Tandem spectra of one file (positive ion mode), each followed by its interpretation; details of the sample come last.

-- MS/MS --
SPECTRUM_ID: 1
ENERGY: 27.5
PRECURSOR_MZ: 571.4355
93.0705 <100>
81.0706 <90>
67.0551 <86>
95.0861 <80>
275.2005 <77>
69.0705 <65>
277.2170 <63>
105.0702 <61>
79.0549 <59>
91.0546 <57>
Best ion formula, uncertain: C36H59O5+. Estimated probability 0.77.
Assigned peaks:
  67.0551 C5H7+
  69.0705 C5H9+
  79.0549 C6H7+
  81.0706 C6H9+
  91.0546 C7H7+
  93.0705 C7H9+
  95.0861 C7H11+
  105.0702 C8H9+
  275.2005 C18H27O2+
  277.2170 C18H29O2+

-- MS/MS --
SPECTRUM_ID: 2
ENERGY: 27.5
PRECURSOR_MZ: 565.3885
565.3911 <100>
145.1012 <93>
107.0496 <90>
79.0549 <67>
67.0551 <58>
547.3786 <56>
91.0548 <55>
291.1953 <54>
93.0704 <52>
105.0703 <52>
Ion C36H53O5+, likely [M+H]+ of C36H52O5; structure open. Estimated probability 0.84.
Assigned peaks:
  67.0551 C5H7+
  79.0549 C6H7+
  91.0548 C7H7+
  93.0704 C7H9+
  105.0703 C8H9+
  107.0496 C7H7O+
  145.1012 C11H13+
  291.1953 C18H27O3+
  547.3786 C36H51O4+ (H2O lost)
  565.3911 C36H53O5+ precursor

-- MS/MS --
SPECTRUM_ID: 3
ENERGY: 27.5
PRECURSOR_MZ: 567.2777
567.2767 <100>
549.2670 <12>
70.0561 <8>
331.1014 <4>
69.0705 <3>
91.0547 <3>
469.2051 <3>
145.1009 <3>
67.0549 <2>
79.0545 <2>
Best ion formula, uncertain: C27H44NaO11+. Estimated probability 0.57.
Assigned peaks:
  67.0549 C5H7+
  69.0705 C5H9+
  79.0545 C6H7+
  91.0547 C7H7+
  145.1009 C11H13+
  331.1014 C12H20NaO9+
  469.2051 C21H34NaO10+ (C6H10O lost)
  549.2670 C27H42NaO10+ (H2O lost)
  567.2767 C27H44NaO11+ precursor

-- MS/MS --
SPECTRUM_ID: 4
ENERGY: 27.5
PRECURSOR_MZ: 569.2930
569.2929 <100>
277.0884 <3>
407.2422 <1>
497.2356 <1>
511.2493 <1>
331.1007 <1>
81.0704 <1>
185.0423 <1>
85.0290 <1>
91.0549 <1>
Best ion formula, uncertain: C27H46NaO11+. Estimated probability 0.61.
Assigned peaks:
  81.0704 C6H9+
  85.0290 C4H5O2+
  91.0549 C7H7+
  185.0423 C6H10NaO5+
  331.1007 C12H20NaO9+
  497.2356 C23H38NaO10+ (C4H8O lost)
  569.2929 C27H46NaO11+ precursor

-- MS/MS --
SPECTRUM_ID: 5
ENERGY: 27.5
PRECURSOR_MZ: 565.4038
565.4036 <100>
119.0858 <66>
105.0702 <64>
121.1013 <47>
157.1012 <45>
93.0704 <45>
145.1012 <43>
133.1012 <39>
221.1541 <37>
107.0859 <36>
[M+H]+ of C40H52O2; a weak lead is CC(C#CC1=C(C)CC(O)CC1(C)C)=CC=CC(C)=CC=CC=C(C)C=CC=C(C)C#CC1C(C)=CC(O)CC1(C)C or something close to it. Class: Prenol lipids. Estimated probability 0.51.
Assigned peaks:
  93.0704 C7H9+
  105.0702 C8H9+
  107.0859 C8H11+
  119.0858 C9H11+
  121.1013 C9H13+
  133.1012 C10H13+
  145.1012 C11H13+
  157.1012 C12H13+
  221.1541 C14H21O2+
  565.4036 C40H53O2+ precursor
Structure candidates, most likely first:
  violaxanthin, CC(C=CC=C(C)C=CC12OC1(C)CC(O)CC2(C)C)=CC=CC=C(C)C=CC=C(C)C=CC12OC1(C)CC(O)CC2(C)C as [M+H-2H2O]+: 5%
  CC(C#CC1=C(C)CC(O)CC1(C)C)=CC=CC(C)=CC=CC=C(C)C=CC=C(C)C#CC1C(C)=CC(O)CC1(C)C as [M+H]+: 5%
  other: 90%

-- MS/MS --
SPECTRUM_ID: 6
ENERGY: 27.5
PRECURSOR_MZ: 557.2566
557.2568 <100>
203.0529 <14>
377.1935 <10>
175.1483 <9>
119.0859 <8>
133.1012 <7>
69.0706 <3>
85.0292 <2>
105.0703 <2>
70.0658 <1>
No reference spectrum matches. No confident formula. Precursor loses C6H12O6 to 377.1935. Fragments with one fitting formula: 133.1012 C10H13+, 119.0859 C9H11+, 105.0703 C8H9+.

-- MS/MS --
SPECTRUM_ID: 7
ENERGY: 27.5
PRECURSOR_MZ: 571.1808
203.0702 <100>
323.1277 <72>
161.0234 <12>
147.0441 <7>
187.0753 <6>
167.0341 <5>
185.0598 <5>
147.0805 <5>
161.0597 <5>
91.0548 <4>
Best ion formula, uncertain: C29H31O12+. Estimated probability 0.83.
Assigned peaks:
  147.0441 C9H7O2+
  147.0805 C10H11O+
  161.0234 C9H5O3+
  161.0597 C10H9O2+
  167.0341 C8H7O4+
  185.0598 C12H9O2+
  187.0753 C12H11O2+
  203.0702 C12H11O3+
  323.1277 C20H19O4+

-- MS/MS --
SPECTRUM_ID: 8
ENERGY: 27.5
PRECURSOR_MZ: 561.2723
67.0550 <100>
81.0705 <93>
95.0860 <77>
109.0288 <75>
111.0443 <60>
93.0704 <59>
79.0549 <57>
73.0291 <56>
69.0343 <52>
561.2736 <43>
Best ion formula, uncertain: C27H45O10S+. Estimated probability 0.76.
Assigned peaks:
  67.0550 C5H7+
  69.0343 C4H5O+
  73.0291 C3H5O2+
  79.0549 C6H7+
  81.0705 C6H9+
  93.0704 C7H9+
  95.0860 C7H11+
  109.0288 C6H5O2+
  111.0443 C6H7O2+
  561.2736 C27H45O10S+ precursor

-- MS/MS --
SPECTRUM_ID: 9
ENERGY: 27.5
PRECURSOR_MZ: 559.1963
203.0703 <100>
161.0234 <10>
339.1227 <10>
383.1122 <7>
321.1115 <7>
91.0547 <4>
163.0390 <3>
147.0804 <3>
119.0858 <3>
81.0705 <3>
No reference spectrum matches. Formula candidates: C32H31O9+ (score 0.79, explains 88%); C24H35N2O11S+ (score 0.15, explains 93%). If right, neutral C32H30O9, [M+H]+. If C32H31O9+: main product ions: 383.1122 C21H19O7+, 339.1227 C20H19O5+, 203.0703 C12H11O3+, 161.0234 C9H5O3+.

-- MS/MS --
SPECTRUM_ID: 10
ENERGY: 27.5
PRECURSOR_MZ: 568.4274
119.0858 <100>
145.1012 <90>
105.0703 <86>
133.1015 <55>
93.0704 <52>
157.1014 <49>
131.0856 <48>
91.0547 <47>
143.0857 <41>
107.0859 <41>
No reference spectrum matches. No confident formula. Fragments with one fitting formula: 157.1014 C12H13+, 145.1012 C11H13+, 143.0857 C11H11+, 133.1015 C10H13+, 131.0856 C10H11+, 119.0858 C9H11+, 107.0859 C8H11+, 105.0703 C8H9+, 93.0704 C7H9+, 91.0547 C7H7+. Possible markers: 91.0547 (benzyl or tropylium).

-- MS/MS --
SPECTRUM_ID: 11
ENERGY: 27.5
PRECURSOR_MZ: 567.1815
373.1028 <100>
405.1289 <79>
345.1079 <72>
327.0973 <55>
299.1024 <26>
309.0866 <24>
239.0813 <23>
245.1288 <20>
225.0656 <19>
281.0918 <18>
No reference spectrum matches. Formula candidates: C25H31N2O13+ (score 0.56, explains 93%). If C25H31N2O13+: fragments: 405.1289 C19H21N2O8+, 373.1028 C18H17N2O7+, 345.1079 C17H17N2O6+, 327.0973 C17H15N2O5+, 309.0866 C17H13N2O4+, 299.1024 C16H15N2O4+, 281.0918 C16H13N2O3+, 245.1288 C14H17N2O2+, 239.0813 C14H11N2O2+, 225.0656 C13H9N2O2+. Precursor loses C6H10O5 to 405.1289.

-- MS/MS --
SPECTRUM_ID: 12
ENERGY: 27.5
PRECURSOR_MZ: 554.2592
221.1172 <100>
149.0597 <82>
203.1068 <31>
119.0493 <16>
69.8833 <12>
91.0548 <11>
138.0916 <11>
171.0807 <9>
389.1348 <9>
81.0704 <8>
Best ion formula, uncertain: C27H40NO11+. Estimated probability 0.67.
Assigned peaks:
  81.0704 C6H9+
  91.0548 C7H7+
  119.0493 C8H7O+
  149.0597 C9H9O2+
  171.0807 C12H11O+
  203.1068 C13H15O2+
  221.1172 C13H17O3+

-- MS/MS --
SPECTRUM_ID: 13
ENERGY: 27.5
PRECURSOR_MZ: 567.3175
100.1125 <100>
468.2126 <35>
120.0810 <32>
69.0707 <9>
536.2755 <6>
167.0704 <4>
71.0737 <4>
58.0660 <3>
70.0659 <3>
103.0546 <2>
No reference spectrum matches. Formula candidates: C31H43N4O6+ (score 0.10, explains 80%). Fragments with one fitting formula: 120.0810 C8H10N+, 100.1125 C6H14N+. Possible markers: 120.0810 (phenylalanine immonium).

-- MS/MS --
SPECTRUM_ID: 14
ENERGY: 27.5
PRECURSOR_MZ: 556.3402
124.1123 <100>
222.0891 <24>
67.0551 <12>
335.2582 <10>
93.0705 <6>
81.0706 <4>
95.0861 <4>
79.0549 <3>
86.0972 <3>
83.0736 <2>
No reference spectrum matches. Formula candidates: C29H51NO7P+ (score 0.16, explains 61%). Fragments with one fitting formula: 124.1123 C8H14N+, 93.0705 C7H9+.

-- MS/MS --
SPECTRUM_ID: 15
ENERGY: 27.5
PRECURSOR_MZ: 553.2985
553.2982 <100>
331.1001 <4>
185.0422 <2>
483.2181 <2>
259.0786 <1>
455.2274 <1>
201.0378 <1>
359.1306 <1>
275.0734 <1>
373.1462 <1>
A weak lead: MGMG 18:3;O, C27H46O10, [M+Na]+. Estimated probability 0.59.
Assigned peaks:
  185.0422 C6H10NaO5+
  201.0378 C6H10NaO6+
  259.0786 C9H16NaO7+
  275.0734 C9H16NaO8+
  331.1001 C12H20NaO9+
  455.2274 C23H35O9+ (C4H11NaO lost)
  553.2982 C27H46NaO10+ precursor

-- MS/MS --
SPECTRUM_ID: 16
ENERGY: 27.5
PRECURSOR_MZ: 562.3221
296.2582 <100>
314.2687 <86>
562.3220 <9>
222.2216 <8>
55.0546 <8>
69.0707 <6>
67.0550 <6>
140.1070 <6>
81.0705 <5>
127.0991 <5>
Ion C27H48NO11+, likely [M+H]+ of C27H47NO11; structure open. Estimated probability 0.75.
Assigned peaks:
  55.0546 C4H7+
  67.0550 C5H7+
  69.0707 C5H9+
  81.0705 C6H9+
  140.1070 C8H14NO+
  222.2216 C15H28N+
  296.2582 C18H34NO2+
  314.2687 C18H36NO3+
  562.3220 C27H48NO11+ precursor

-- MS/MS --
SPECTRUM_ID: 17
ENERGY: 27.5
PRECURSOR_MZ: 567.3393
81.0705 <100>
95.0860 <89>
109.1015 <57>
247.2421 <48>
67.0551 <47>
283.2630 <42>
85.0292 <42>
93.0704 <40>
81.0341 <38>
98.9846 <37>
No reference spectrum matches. No confident formula. Fragments with one fitting formula: 109.1015 C8H13+, 95.0860 C7H11+, 93.0704 C7H9+, 81.0341 C5H5O+.

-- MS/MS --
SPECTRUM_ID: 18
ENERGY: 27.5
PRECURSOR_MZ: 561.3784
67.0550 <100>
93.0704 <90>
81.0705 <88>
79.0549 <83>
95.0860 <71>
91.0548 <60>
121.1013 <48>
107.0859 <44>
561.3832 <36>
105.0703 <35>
Ion C33H53O7+, likely [M+H]+ of C33H52O7; structure open. Estimated probability 0.74.
Assigned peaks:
  67.0550 C5H7+
  79.0549 C6H7+
  81.0705 C6H9+
  91.0548 C7H7+
  93.0704 C7H9+
  95.0860 C7H11+
  105.0703 C8H9+
  107.0859 C8H11+
  121.1013 C9H13+
  561.3832 C33H53O7+ precursor

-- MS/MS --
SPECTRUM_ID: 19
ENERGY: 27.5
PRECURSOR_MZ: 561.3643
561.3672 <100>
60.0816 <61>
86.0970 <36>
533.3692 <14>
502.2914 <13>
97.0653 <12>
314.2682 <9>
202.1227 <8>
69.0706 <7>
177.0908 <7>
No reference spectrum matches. No confident formula. Precursor loses CO to 533.3692, C3H9N to 502.2914. Fragments with one fitting formula: 97.0653 C6H9O+, 86.0970 C5H12N+. Possible markers: 86.0970 (leucine or isoleucine immonium).

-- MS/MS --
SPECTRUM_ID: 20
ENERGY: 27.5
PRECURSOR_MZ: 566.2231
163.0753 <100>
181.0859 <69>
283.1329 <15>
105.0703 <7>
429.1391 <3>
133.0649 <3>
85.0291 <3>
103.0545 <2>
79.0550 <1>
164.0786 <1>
Best ion formula, uncertain: C27H36NO12+. Estimated probability 0.82.
Assigned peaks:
  105.0703 C8H9+
  163.0753 C10H11O2+
  181.0859 C10H13O3+
  283.1329 C18H19O3+

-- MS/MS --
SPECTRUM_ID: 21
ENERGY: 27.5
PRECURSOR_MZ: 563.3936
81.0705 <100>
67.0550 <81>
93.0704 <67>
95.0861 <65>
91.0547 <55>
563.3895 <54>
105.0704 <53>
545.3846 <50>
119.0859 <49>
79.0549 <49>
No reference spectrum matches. No confident formula. Precursor loses H2O to 545.3846. Fragments with one fitting formula: 119.0859 C9H11+, 105.0704 C8H9+, 95.0861 C7H11+, 93.0704 C7H9+, 91.0547 C7H7+. Possible markers: 91.0547 (benzyl or tropylium).

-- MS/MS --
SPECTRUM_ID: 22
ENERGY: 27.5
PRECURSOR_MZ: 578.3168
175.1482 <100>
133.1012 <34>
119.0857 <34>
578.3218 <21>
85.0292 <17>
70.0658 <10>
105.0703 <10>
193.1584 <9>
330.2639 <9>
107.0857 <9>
Best ion formula, uncertain: C27H48NO12+. Estimated probability 0.67.
Assigned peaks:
  70.0658 C4H8N+
  85.0292 C4H5O2+
  105.0703 C8H9+
  107.0857 C8H11+
  119.0857 C9H11+
  133.1012 C10H13+
  175.1482 C13H19+
  193.1584 C13H21O+
  330.2639 C18H36NO4+
  578.3218 C27H48NO12+ precursor

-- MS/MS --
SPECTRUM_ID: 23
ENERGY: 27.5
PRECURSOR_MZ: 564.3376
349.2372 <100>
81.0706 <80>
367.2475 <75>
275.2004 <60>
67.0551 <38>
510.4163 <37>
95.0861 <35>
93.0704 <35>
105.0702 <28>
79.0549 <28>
The ion is C27H50NO11+. Estimated probability 0.98.
Assigned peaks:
  67.0551 C5H7+
  79.0549 C6H7+
  81.0706 C6H9+
  93.0704 C7H9+
  95.0861 C7H11+
  105.0702 C8H9+
  275.2004 C18H27O2+
  367.2475 C21H35O5+ (C6H15NO6 lost)

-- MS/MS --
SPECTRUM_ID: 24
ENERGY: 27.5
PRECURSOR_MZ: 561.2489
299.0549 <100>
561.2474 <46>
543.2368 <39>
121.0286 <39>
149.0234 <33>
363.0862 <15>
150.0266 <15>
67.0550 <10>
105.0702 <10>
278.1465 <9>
Best ion formula, uncertain: C33H37O8+. Estimated probability 0.78.
Assigned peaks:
  67.0550 C5H7+
  105.0702 C8H9+
  121.0286 C7H5O2+
  149.0234 C8H5O3+
  299.0549 C16H11O6+
  363.0862 C21H15O6+ (C12H22O2 lost)
  561.2474 C33H37O8+ precursor

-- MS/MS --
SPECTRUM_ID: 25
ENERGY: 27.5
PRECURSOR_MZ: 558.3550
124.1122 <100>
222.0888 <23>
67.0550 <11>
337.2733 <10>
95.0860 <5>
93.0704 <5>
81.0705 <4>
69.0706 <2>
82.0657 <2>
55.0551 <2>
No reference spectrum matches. Formula candidates: C29H53NO7P+ (score 0.49, explains 77%). Fragments with one fitting formula: 124.1122 C8H14N+, 95.0860 C7H11+.

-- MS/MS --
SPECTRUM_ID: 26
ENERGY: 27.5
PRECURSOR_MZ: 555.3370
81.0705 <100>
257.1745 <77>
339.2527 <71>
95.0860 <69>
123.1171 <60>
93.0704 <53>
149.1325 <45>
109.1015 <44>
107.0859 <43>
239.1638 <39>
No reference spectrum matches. No confident formula. Fragments with one fitting formula: 149.1325 C11H17+, 123.1171 C9H15+, 109.1015 C8H13+, 107.0859 C8H11+, 95.0860 C7H11+, 93.0704 C7H9+, 81.0705 C6H9+.

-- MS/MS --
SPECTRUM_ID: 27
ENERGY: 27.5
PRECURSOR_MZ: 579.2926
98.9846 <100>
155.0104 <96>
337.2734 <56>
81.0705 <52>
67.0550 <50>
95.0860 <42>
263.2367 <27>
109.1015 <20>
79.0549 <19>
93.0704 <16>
Best ion formula, uncertain: C27H48O11P+. Class: Glycerophospholipids. Estimated probability 0.81.
Assigned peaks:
  67.0550 C5H7+
  79.0549 C6H7+
  81.0705 C6H9+
  93.0704 C7H9+
  95.0860 C7H11+
  98.9846 H4O4P+
  109.1015 C8H13+
  155.0104 C3H8O5P+
  263.2367 C18H31O+
  337.2734 C21H37O3+

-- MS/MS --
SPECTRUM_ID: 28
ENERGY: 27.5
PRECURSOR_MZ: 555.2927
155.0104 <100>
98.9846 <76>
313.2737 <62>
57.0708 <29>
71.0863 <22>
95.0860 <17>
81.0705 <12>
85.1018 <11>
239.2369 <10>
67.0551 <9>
Probably LPI 16:0, C25H49O12P, as [M+H-H2O]+. Estimated probability 0.82.
Assigned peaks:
  57.0708 C4H9+
  67.0551 C5H7+
  71.0863 C5H11+
  81.0705 C6H9+
  85.1018 C6H13+
  95.0860 C7H11+
  98.9846 H4O4P+
  155.0104 C3H8O5P+
  239.2369 C16H31O+
  313.2737 C19H37O3+

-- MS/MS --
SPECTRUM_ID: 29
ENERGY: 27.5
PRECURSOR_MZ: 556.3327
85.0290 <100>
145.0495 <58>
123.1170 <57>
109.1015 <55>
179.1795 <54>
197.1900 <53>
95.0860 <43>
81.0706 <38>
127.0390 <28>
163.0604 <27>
[M+NH4]+ of C25H46O12; a weak lead is CC(CCC1C(C)CC(OC2OC(CO)C(O)C(O)C2O)CC1(C)C)OC1OC(CO)C(O)C(O)C1O or something close to it. Estimated probability 0.51.
Assigned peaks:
  81.0706 C6H9+
  85.0290 C4H5O2+
  95.0860 C7H11+
  109.1015 C8H13+
  123.1170 C9H15+
  127.0390 C6H7O3+
  145.0495 C6H9O4+
  163.0604 C6H11O5+
  179.1795 C13H23+
  197.1900 C13H25O+

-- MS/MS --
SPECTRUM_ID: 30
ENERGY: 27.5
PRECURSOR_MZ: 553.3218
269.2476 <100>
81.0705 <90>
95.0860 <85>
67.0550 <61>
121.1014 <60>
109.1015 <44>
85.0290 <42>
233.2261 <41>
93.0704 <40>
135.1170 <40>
Best ion formula, uncertain: C26H49O12+. Estimated probability 0.83.
Assigned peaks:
  67.0550 C5H7+
  81.0705 C6H9+
  85.0290 C4H5O2+
  93.0704 C7H9+
  95.0860 C7H11+
  109.1015 C8H13+
  121.1014 C9H13+
  135.1170 C10H15+
  233.2261 C17H29+
  269.2476 C17H33O2+
Structure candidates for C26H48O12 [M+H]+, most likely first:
  CCCCCCCCCCCCCC(=O)OC1(C2(CO)OC(CO)C(O)C2O)OC(CO)C(O)C(O)C1O: 8%
  CCCCCCCCCCCCCC(=O)OCC1OC(OC2OC(CO)C(O)C(O)C2O)C(O)C(O)C1O: 4%
  other: 88%

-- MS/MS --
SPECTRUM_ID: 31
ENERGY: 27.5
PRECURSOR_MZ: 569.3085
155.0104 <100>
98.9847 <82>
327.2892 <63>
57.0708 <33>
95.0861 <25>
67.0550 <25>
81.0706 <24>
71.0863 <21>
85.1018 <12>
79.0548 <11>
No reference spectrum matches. Formula candidates: C26H50O11P+ (score 0.60, explains 57%); C31H46NaO8+ (score 0.15, explains 57%). If right, neutral C26H49O11P, [M+H]+. If C26H50O11P+: main product ions: 327.2892 C20H39O3+, 155.0104 C3H8O5P+, 98.9847 H4O4P+, 95.0861 C7H11+, 85.1018 C6H13+, 81.0706 C6H9+, 79.0548 C6H7+, 71.0863 C5H11+, 67.0550 C5H7+, 57.0708 C4H9+.

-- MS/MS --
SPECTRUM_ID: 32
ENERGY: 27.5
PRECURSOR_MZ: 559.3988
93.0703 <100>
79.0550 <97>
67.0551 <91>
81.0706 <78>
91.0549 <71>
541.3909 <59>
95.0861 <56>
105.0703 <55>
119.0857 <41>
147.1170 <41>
Best ion formula, uncertain: C34H55O6+. Estimated probability 0.81.
Assigned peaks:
  67.0551 C5H7+
  79.0550 C6H7+
  81.0706 C6H9+
  91.0549 C7H7+
  93.0703 C7H9+
  95.0861 C7H11+
  105.0703 C8H9+
  119.0857 C9H11+
  147.1170 C11H15+
  541.3909 C34H53O5+ (H2O lost)

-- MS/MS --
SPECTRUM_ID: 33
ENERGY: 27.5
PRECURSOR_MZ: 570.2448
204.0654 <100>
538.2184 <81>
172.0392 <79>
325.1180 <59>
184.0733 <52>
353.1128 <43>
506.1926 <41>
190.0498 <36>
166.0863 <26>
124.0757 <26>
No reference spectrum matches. Formula candidates: C29H36N3O9+ (score 0.26, explains 97%). Precursor loses CH4O to 538.2184. Fragments with one fitting formula: 124.0757 C7H10NO+.

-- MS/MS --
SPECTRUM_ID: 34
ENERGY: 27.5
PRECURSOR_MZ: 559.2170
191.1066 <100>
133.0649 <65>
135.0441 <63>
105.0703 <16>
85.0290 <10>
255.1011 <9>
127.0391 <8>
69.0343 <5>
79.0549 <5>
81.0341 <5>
Ion C29H35O11+, likely [M+H]+ of C29H34O11; structure open. Estimated probability 0.77.
Assigned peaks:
  69.0343 C4H5O+
  79.0549 C6H7+
  81.0341 C5H5O+
  85.0290 C4H5O2+
  105.0703 C8H9+
  127.0391 C6H7O3+
  133.0649 C9H9O+
  135.0441 C8H7O2+
  191.1066 C12H15O2+
  255.1011 C16H15O3+

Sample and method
Source given for the study: Morus alba
MS platform: Q Exactive
Study: Reference metabolome of Morus alba, several tissues, redundant spectra removed
